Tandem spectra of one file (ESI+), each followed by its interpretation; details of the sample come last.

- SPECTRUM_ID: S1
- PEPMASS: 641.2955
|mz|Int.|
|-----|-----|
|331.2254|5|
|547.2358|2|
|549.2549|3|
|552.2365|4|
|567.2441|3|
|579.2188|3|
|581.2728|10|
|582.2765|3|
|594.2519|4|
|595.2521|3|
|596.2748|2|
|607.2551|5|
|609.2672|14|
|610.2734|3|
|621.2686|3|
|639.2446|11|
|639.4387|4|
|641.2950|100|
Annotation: Neutral losses: CH3NO to 596.2748, C2H6O to 595.2521, C2H4O2 to 581.2728. Retention 469 s.

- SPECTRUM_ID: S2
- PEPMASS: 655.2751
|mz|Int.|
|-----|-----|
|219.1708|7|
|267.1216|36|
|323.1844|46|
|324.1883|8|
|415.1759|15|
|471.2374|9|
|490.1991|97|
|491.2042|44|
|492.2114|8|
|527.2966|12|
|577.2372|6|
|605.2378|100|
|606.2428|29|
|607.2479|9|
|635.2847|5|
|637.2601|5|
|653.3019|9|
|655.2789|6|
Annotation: Best ion formula, uncertain: C36H39N4O8+. Confidence 0.67. Retention 494 s.
Assigned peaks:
- m/z 219.1708 C10H23N2O3+
- m/z 267.1216 C14H19O5+
- m/z 323.1844 C18H27O5+
- m/z 492.2114 C27H30N3O6+ (loss of C9H9NO2)
- m/z 605.2378 C35H33N4O6+ (loss of CH6O2)
- m/z 655.2789 C36H39N4O8+ precursor

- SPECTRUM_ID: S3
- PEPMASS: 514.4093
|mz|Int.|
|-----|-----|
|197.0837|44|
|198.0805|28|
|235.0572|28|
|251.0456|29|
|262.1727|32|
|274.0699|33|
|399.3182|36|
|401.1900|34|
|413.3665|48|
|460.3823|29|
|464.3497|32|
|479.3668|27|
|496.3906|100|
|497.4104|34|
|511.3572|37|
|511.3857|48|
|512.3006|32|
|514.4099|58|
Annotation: Best ion formula, uncertain: C29H56NO6+. Retention 531 s.

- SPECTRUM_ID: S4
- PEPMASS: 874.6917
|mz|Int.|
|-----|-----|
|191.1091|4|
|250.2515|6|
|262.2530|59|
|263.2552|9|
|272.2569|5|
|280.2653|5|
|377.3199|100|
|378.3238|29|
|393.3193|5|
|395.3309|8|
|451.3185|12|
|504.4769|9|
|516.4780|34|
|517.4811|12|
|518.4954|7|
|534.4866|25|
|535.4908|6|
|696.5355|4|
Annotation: Best ion formula, uncertain: C56H92NO6+. A better scan would help confirm this. Confidence 0.82. Retention 537 s.
Assigned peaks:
- m/z 250.2515 C17H32N+
- m/z 262.2530 C18H32N+
- m/z 272.2569 C16H34NO2+
- m/z 377.3199 C28H41+
- m/z 393.3193 C21H45O6+
- m/z 395.3309 C28H43O+
- m/z 451.3185 C30H43O3+
- m/z 504.4769 C33H62NO2+
- m/z 516.4780 C34H62NO2+
- m/z 534.4866 C34H64NO3+

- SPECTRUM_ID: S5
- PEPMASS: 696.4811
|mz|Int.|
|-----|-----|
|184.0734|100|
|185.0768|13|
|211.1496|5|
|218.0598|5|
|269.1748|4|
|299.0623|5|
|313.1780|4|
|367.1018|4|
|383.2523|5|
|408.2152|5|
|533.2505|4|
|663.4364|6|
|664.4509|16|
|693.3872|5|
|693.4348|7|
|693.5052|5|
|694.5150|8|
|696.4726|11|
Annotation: Best ion formula, uncertain: C35H71NO10P+. Confidence 0.60. Retention 477 s.
Assigned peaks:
- m/z 184.0734 C5H15NO4P+
- m/z 218.0598 C15H8NO+
- m/z 269.1748 C15H25O4+
- m/z 408.2152 C18H35NO7P+
- m/z 664.4509 C34H67NO9P+ (loss of CH4O)
- m/z 696.4726 C35H71NO10P+ precursor

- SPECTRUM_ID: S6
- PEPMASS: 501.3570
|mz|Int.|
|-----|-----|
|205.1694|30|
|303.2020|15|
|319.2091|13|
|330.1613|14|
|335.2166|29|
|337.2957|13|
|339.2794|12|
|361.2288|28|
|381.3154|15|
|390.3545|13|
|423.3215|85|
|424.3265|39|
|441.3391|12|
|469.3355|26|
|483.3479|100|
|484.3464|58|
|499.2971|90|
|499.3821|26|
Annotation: Composition C31H49O5+; not identified further. Some main peaks are unassigned, so the spectrum may be mixed. Retention 512 s.

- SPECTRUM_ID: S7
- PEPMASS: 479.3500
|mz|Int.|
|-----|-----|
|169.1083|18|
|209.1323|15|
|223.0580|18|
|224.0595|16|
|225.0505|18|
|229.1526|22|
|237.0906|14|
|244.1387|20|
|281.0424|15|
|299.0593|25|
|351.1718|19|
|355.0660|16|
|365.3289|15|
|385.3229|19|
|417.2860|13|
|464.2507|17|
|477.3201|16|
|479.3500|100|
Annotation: Composition C30H48NaO3+; not identified further. This ion alone may not settle the call. Some main peaks are unassigned, so the spectrum may be mixed. Retention 474 s.

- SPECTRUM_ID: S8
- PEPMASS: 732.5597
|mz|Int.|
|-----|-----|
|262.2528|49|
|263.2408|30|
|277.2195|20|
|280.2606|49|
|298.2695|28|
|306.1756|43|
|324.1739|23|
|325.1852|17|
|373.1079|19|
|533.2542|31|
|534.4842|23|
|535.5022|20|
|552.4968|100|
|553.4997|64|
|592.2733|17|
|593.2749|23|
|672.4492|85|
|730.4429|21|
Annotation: Likely the lipid HexCer 34:1;O4 (C40H77NO10, [M+H]+). Retention 553 s.

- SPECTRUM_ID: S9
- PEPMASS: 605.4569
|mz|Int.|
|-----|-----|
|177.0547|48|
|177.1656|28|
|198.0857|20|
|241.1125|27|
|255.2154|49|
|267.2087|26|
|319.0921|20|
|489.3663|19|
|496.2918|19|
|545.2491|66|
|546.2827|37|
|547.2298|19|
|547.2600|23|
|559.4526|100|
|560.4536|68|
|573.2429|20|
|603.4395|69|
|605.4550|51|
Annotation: Best ion formula, uncertain: C40H61O4+. Retention 536 s.

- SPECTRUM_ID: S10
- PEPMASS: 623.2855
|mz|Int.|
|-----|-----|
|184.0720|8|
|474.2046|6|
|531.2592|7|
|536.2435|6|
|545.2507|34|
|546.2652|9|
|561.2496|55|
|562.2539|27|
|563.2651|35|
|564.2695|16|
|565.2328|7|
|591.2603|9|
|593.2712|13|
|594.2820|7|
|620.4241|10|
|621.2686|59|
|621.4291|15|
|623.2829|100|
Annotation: Likely formula C36H38N4O6 ([M+H]+, ion C36H39N4O6+). A better scan would help confirm this. Confidence 0.73. Retention 510 s.
Ranked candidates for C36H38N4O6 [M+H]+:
- 13% C=Cc1c(C)c2cc3nc(cc4nc(cc5[nH]c(cc1[nH]2)c(C)c5CCC(=O)O)C(CCC(=O)O)=C4C)C(C)=C3C(C)OC(C)=O
- 11% CCC1=C(C)C(=O)NC1=Cc1[nH]c(C#CC#Cc2[nH]c(C=C3NC(=O)C(C)=C3CC)c(C)c2CCC(=O)O)c(CCC(=O)O)c1C
- 5% C=Cc1c(C)c2cc3nc(cc4nc(cc5[nH]c(cc1[nH]2)c(C)c5C(C)OC(C)=O)C(C)=C4CCC(=O)O)C(CCC(=O)O)=C3C
- 3% C=Cc1c(C)c2cc3nc(c(CC(=O)OC)c4nc(cc5[nH]c(cc1[nH]2)c(C)c5CC)C(C)=C4C(=O)OC)C(CCC(=O)O)=C3C
- 3% CC1=C(CCC(=O)O)c2cc3nc(cc4[nH]c(cc5[nH]c(cc1n2)c(C)c5C(C)C=O)c(C)c4C(C)C=O)C(C)=C3CCC(=O)O
- 65% something else
Assigned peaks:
- m/z 184.0720 C7H10N3O3+
- m/z 531.2592 C30H35N4O5+ (loss of C6H4O)
- m/z 536.2435 C34H34NO5+ (loss of C2H5N3O)
- m/z 545.2507 C31H35N3O6+•
- m/z 561.2496 C34H33N4O4+ (loss of C2H6O2)
- m/z 563.2651 C34H35N4O4+ (loss of C2H4O2)
- m/z 565.2328 C34H33N2O6+ (loss of C2H6N2)
- m/z 591.2603 C35H35N4O5+ (loss of CH4O)
- m/z 594.2820 C35H38N4O5+•
- m/z 623.2829 C36H39N4O6+ precursor

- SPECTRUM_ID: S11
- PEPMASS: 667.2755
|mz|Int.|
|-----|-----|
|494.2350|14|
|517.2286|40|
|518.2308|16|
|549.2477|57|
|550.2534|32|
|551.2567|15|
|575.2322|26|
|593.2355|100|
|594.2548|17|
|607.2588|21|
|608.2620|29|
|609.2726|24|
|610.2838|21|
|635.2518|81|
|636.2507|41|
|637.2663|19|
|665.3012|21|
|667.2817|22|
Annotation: Likely formula C37H38N4O8 ([M+H]+, ion C37H39N4O8+). Retention 518 s.

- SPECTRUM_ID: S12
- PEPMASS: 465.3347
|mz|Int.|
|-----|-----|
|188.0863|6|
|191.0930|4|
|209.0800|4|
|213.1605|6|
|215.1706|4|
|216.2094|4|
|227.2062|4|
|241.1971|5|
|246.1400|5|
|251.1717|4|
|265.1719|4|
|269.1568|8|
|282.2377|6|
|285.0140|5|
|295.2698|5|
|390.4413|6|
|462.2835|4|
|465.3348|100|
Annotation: Best ion formula, uncertain: C29H46NaO3+. This ion alone may not settle the call. Retention 477 s.

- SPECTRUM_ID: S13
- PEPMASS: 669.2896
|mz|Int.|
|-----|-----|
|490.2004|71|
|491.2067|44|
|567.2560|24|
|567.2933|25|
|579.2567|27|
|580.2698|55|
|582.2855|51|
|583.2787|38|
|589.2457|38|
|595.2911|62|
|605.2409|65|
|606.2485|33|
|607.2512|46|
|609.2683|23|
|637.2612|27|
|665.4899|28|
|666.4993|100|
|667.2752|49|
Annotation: Neutral losses: CH4O to 637.2612, C2H4O2 to 609.2683, C2H2O3 to 595.2911. Retention 508 s.

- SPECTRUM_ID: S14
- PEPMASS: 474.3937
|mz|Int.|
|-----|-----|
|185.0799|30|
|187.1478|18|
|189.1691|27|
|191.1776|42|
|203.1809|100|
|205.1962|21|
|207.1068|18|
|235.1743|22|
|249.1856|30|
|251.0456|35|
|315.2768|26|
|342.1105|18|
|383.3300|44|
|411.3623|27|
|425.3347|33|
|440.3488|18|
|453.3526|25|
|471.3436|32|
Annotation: Best ion formula, uncertain: C30H52NO3+. Some main peaks are unassigned, so the spectrum may be mixed. Retention 475 s.

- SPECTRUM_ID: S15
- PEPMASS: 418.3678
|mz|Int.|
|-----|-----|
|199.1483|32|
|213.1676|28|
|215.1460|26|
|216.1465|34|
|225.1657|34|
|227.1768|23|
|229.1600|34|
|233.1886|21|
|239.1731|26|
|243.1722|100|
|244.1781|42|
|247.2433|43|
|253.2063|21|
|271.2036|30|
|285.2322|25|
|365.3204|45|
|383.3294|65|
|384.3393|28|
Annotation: Best ion formula, uncertain: C27H48NO2+. Some main peaks are unassigned, so the spectrum may be mixed. Retention 567 s.

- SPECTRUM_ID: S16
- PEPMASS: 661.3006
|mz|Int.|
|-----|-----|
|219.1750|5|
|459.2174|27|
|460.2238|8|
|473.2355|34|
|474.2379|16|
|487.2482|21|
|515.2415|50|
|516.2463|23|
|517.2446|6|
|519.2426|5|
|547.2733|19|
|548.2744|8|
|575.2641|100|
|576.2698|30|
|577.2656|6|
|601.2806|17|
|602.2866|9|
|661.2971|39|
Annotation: Neutral losses: C2H4O2 to 601.2806, C6H10O4 to 515.2415. Retention 530 s.

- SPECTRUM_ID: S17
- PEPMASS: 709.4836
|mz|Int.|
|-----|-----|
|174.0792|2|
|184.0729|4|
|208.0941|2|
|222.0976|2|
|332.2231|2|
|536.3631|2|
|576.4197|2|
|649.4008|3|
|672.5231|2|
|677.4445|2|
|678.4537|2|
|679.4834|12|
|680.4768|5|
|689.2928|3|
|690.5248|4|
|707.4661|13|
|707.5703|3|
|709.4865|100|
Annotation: Best ion formula, uncertain: C36H71NO10P+. What was isolated is the M+1 isotope of that ion. Retention 506 s.

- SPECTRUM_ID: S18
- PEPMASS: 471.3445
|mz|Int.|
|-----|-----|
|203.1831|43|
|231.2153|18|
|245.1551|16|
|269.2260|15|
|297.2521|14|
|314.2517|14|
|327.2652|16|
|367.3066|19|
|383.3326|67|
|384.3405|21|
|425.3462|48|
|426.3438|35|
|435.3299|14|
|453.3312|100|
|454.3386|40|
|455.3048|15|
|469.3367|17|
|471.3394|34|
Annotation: Composition C30H47O4+; not identified further. A better scan would help confirm this. Some main peaks are unassigned, so the spectrum may be mixed. Retention 476 s.

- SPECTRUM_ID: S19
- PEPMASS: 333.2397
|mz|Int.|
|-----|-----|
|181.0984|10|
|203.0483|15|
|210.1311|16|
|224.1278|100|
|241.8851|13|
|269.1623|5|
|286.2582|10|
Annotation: Best ion formula, uncertain: C19H34NaO3+. This ion alone may not settle the call. Some main peaks are unassigned, so the spectrum may be mixed. Retention 486 s.

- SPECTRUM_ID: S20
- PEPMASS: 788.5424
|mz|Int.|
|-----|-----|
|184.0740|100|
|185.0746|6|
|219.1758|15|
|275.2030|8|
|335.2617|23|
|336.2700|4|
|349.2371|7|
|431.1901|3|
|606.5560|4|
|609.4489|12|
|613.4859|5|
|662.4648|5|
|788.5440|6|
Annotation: Best ion formula, uncertain: C42H79NO10P+. Confidence 0.85. Retention 529 s.
Assigned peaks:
- m/z 184.0740 C5H15NO4P+
- m/z 335.2617 C24H33N+•
- m/z 349.2371 C21H33O4+
- m/z 788.5440 C42H79NO10P+ precursor

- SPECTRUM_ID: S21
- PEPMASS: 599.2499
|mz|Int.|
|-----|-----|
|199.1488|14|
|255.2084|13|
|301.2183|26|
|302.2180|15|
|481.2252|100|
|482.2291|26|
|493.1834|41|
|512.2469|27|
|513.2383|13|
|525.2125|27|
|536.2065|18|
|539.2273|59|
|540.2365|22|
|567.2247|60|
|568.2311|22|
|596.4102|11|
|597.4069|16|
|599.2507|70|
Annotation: Neutral losses: CH4O to 567.2247, C2H4O2 to 539.2273. Retention 531 s.

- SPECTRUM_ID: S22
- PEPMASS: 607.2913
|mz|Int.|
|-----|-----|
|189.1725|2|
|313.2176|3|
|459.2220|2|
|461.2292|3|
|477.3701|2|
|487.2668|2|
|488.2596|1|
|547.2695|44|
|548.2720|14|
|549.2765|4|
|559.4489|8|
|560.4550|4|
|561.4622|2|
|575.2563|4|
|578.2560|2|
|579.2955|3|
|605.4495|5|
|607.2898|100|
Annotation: Best ion formula, uncertain: C36H39N4O5+. Confidence 0.54. Retention 555 s.
Assigned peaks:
- m/z 547.2695 C34H35N4O3+ (loss of C2H4O2)
- m/z 579.2955 C35H39N4O4+ (loss of CO)
- m/z 607.2898 C36H39N4O5+ precursor

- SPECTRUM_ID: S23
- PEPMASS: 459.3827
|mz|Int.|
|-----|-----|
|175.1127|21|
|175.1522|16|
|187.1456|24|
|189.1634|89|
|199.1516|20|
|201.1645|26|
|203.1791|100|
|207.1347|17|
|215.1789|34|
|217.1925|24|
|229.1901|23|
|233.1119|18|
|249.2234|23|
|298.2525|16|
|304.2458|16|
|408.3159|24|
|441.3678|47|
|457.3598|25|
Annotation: Composition C30H51O3+; not identified further. Retention 509 s.

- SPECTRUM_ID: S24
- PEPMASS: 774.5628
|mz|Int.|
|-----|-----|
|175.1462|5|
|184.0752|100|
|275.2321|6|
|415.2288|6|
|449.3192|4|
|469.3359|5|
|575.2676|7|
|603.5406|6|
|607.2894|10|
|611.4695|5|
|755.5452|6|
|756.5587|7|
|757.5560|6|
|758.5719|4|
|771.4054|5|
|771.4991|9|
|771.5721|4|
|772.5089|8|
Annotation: Likely the lipid PC 34:2;O (C42H80NO9P, [M+H]+). Confidence 0.74. Retention 546 s.
Assigned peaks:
- m/z 184.0752 C12H10NO+

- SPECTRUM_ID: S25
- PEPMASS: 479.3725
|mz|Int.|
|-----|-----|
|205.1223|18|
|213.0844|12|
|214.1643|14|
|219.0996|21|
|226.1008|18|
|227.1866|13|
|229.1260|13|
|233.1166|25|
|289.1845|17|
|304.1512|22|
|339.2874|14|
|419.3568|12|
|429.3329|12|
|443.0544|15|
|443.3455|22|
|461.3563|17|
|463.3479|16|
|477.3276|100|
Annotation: Best ion formula, uncertain: C29H51O5+. Some main peaks are unassigned, so the spectrum may be mixed. Retention 518 s.

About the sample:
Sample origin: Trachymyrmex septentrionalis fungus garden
Acquired on: maXis
Study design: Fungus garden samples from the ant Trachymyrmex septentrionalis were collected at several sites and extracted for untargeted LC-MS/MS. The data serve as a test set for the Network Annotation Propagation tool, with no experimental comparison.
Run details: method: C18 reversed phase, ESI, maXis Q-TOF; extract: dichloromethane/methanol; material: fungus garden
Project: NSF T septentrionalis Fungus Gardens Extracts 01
